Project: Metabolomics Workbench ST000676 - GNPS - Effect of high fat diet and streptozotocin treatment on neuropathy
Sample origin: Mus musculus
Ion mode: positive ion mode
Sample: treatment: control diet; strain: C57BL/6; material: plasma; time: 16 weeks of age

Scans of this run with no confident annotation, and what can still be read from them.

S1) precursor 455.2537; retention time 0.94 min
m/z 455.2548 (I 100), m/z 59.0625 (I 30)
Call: Ion formula probably C26H35N2O5+. This ion alone may not settle the call.

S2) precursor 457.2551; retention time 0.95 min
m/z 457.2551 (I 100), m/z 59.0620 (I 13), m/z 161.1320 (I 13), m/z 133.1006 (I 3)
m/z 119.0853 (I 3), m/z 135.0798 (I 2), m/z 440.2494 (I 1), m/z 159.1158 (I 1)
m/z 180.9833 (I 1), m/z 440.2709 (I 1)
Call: Small ions: 161.1320 C12H17+, 159.1158 C12H15+, 133.1006 C10H13+, 119.0853 C9H11+.

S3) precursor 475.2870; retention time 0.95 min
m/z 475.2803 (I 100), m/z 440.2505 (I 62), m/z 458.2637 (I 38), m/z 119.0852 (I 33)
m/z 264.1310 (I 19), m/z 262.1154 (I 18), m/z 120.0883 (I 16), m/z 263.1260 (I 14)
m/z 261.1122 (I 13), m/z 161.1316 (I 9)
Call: Small ions: 161.1316 C12H17+, 119.0852 C9H11+.

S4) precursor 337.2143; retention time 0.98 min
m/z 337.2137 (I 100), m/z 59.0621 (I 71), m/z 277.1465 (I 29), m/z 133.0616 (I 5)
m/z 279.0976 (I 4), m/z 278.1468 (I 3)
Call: Ion formula probably C18H34KO3+. This ion alone may not settle the call. Some main peaks are unassigned, so the spectrum may be mixed.

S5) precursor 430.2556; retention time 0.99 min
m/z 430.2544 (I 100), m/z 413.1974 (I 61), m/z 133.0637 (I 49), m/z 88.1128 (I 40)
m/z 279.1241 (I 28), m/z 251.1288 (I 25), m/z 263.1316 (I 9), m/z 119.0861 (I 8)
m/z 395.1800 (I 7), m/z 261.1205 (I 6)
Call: Small ions: 119.0861 C9H11+, 88.1128 C5H14N+.

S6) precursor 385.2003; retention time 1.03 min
m/z 133.0636 (I 100) [C9H9O+], m/z 251.1284 (I 44) [C14H19O4+], m/z 235.1313 (I 12) [C14H19O3+], m/z 367.1993 (I 5)
m/z 105.0694 (I 4) [C8H9+]
Call: C23H29O5+; most likely C23H28O5 as [M+H]+. No structure assigned. Confidence 0.84.

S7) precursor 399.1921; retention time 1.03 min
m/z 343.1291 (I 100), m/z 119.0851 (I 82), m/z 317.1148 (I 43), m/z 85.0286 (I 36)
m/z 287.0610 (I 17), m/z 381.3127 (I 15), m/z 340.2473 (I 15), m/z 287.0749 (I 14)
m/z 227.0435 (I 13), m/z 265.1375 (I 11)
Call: Small ions: 119.0851 C9H11+, 85.0286 C4H5O2+.

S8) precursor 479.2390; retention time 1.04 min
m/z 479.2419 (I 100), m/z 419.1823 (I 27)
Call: Formula candidates: C20H41NaO9P+ (score 0.08, explains 90%).
